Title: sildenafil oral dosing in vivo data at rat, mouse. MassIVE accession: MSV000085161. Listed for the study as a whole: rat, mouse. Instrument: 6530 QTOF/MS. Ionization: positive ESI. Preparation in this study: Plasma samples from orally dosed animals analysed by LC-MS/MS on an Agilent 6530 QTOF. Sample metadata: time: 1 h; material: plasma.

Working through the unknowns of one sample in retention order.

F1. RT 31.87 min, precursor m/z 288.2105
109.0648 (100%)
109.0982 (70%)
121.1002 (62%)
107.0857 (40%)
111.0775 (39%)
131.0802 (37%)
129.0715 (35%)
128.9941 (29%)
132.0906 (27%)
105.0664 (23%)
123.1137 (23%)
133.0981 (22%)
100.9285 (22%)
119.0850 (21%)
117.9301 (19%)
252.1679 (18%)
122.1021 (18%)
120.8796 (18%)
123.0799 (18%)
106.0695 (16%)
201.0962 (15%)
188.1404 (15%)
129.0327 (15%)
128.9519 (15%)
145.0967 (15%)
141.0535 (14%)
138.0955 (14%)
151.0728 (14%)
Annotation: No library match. No confident formula.

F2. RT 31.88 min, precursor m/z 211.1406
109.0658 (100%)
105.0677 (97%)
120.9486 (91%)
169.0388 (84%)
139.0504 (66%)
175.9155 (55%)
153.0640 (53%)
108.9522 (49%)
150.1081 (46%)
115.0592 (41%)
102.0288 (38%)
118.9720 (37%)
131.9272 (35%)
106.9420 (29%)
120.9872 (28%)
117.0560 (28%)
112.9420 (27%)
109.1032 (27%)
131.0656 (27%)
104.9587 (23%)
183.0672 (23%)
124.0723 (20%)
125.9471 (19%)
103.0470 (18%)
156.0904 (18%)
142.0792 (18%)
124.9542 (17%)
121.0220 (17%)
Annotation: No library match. No confident formula.

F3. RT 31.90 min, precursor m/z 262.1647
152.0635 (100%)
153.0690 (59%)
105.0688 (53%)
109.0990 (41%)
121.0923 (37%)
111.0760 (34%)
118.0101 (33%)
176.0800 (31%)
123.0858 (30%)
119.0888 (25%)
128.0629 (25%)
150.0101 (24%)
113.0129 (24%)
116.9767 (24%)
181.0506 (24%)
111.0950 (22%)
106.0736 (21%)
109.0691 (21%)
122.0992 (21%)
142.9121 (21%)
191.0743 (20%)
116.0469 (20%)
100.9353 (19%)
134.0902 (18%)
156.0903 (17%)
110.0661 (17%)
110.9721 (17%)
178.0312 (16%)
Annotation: Best ion formula, uncertain: C12H24NO5+. The call may need more than this one scan. Some main peaks are unassigned, so the spectrum may be mixed.

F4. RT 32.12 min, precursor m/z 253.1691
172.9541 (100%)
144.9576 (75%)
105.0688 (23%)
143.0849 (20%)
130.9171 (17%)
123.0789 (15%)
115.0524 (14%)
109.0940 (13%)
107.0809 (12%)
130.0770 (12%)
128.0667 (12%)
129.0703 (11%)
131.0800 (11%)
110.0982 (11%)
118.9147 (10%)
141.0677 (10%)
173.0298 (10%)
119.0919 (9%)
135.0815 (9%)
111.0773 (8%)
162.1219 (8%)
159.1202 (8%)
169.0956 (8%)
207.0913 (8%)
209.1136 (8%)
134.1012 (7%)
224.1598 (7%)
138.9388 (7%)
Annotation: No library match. No confident formula. Fragments with one fitting formula: 143.0849 C11H11+, 129.0703 C10H9+, 107.0809 C3H11N2O2+.

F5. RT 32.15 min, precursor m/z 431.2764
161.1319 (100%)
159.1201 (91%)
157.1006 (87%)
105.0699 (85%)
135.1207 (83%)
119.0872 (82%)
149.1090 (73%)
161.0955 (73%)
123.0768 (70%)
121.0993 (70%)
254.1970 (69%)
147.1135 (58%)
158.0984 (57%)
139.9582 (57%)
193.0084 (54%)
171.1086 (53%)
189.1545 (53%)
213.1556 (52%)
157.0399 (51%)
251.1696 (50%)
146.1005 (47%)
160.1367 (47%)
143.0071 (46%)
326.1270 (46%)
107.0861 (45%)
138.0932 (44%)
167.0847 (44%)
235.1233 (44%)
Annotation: The ion is C24H40NaO5+. This ion alone may not settle the call. Some main peaks are unassigned, so the spectrum may be mixed.

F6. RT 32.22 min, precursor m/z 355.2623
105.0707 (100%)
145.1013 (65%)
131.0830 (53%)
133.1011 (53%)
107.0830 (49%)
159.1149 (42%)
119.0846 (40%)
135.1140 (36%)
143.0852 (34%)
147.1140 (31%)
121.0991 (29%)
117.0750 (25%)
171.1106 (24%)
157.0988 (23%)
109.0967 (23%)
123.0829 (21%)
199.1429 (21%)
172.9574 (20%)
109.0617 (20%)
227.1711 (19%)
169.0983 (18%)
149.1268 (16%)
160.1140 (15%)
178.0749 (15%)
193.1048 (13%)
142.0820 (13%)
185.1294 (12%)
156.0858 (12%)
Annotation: Best ion formula, uncertain: C24H35O2+. Some main peaks are unassigned, so the spectrum may be mixed.

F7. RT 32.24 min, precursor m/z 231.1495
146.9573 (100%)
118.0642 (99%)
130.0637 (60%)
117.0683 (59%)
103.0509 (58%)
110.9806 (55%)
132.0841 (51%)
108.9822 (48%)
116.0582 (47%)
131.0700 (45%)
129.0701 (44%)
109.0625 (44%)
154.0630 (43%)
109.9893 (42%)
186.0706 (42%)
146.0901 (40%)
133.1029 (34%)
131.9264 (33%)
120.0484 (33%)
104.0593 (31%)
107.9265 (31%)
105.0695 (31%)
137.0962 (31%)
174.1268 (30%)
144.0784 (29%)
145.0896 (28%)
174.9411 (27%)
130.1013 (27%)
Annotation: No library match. No confident formula. Fragments with one fitting formula: 129.0701 C10H9+, 105.0695 C8H9+.

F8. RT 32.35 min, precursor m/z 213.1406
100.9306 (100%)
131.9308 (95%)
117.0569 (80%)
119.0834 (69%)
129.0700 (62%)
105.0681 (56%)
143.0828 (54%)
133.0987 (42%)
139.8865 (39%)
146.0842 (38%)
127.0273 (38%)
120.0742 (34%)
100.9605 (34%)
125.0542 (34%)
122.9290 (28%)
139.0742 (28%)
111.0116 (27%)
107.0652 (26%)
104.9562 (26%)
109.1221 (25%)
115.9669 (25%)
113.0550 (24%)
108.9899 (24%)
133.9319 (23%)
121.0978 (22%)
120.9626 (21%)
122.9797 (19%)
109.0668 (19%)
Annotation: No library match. No confident formula. Fragments with one fitting formula: 129.0700 C10H9+.
